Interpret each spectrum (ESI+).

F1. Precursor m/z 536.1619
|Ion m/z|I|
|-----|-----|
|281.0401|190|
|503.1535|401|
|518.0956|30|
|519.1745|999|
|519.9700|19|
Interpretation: Likely siloxane background ion. A better scan would help confirm this. Confidence 0.93. Eluted at 0.1 min.

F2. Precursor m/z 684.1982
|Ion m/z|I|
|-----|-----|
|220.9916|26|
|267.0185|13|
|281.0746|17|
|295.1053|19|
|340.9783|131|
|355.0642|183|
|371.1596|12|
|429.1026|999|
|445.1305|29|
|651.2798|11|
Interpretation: Likely siloxane background ion. A better scan would help confirm this. Confidence 0.93. Eluted at 0.2 min.

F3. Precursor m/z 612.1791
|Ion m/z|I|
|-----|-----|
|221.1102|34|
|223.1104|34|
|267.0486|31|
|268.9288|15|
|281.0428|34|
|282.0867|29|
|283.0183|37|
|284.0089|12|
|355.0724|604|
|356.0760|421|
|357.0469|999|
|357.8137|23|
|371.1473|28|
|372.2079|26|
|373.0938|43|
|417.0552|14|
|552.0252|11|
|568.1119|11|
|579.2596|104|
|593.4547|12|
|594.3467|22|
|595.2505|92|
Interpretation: Likely siloxane background ion. A better scan would help confirm this. Confidence 0.89. Eluted at 0.3 min.

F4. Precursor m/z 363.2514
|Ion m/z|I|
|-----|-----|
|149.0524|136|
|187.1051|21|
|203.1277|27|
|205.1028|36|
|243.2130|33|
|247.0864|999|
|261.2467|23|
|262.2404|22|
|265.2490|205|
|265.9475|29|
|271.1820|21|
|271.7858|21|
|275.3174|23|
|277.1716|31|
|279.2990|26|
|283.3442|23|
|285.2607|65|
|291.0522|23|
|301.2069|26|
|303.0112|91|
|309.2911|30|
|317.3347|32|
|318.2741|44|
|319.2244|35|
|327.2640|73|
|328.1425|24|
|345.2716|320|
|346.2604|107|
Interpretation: Best ion formula, uncertain: C22H35O4+. A better scan would help confirm this. Some main peaks are unassigned, so the spectrum may be mixed. Eluted at 0.4 min.

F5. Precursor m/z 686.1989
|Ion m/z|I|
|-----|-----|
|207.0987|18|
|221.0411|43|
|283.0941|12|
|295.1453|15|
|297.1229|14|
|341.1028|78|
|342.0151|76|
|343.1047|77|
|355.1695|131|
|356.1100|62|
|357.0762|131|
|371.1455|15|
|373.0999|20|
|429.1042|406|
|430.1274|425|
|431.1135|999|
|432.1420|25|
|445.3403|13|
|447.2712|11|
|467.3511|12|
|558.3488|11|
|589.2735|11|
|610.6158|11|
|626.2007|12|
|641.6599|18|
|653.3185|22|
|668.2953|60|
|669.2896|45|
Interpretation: Likely siloxane background ion. A better scan would help confirm this. Confidence 0.93. Eluted at 0.4 min.

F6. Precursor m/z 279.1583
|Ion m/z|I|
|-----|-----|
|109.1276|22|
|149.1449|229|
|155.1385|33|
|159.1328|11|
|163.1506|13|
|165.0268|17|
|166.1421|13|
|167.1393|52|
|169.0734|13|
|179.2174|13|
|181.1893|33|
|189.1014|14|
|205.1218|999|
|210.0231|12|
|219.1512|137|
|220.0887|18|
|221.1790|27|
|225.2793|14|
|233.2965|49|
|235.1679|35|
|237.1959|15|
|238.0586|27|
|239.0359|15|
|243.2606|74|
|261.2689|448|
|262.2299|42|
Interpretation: Ion C16H23O4+, likely [M+H]+ of C16H22O4; structure open. Confidence 0.79. Eluted at 0.4 min.

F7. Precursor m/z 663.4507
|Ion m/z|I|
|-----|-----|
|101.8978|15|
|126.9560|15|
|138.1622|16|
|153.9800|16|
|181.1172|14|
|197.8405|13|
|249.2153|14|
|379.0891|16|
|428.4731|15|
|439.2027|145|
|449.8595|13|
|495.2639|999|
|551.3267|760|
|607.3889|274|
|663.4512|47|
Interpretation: Neutral losses: C4H8 to 607.3889. Peaks explained: 607.3889 C38H56O4P+, 551.3267 C34H48O4P+, 495.2639 C30H40O4P+, 439.2027 C26H32O4P+. Likely Tris(2,4-di-tert-butylphenyl)phosphate, CC(C)(C)c1ccc(OP(=O)(Oc2ccc(C(C)(C)C)cc2C(C)(C)C)Oc2ccc(C(C)(C)C)cc2C(C)(C)C)c(C(C)(C)C)c1 or a close isomer (C42H63O4P, [M+H]+). Class: Organic phosphoric acids and derivatives. Confidence 0.75. Eluted at 0.4 min.
Candidates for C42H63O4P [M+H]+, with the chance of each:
- 40% Tris(2,4-di-tert-butylphenyl)phosphate, CC(C)(C)c1ccc(OP(=O)(Oc2ccc(C(C)(C)C)cc2C(C)(C)C)Oc2ccc(C(C)(C)C)cc2C(C)(C)C)c(C(C)(C)C)c1
- 4% tris(3,5-ditert-butylphenyl) phosphate, CC(C)(C)c1cc(OP(=O)(Oc2cc(C(C)(C)C)cc(C(C)(C)C)c2)Oc2cc(C(C)(C)C)cc(C(C)(C)C)c2)cc(C(C)(C)C)c1
- 56% other

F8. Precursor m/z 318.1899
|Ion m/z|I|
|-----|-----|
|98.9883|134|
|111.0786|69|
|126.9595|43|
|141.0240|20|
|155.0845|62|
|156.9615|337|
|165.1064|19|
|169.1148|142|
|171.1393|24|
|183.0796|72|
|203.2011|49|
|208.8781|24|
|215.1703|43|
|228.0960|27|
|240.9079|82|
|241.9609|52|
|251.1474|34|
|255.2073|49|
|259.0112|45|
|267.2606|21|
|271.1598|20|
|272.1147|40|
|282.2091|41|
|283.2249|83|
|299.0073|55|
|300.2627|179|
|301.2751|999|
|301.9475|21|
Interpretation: Ion formula C15H28NO6+; adduct and structure open. A better scan would help confirm this. Some main peaks are unassigned, so the spectrum may be mixed. Eluted at 0.5 min.

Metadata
Organism or sample type: Homo sapiens
Acquired on: LTQ Orbitrap Velos
Treatment: mock infection (control)
Method: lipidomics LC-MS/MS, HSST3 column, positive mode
Material: primary lung fibroblasts
Time: 36 h
Dataset: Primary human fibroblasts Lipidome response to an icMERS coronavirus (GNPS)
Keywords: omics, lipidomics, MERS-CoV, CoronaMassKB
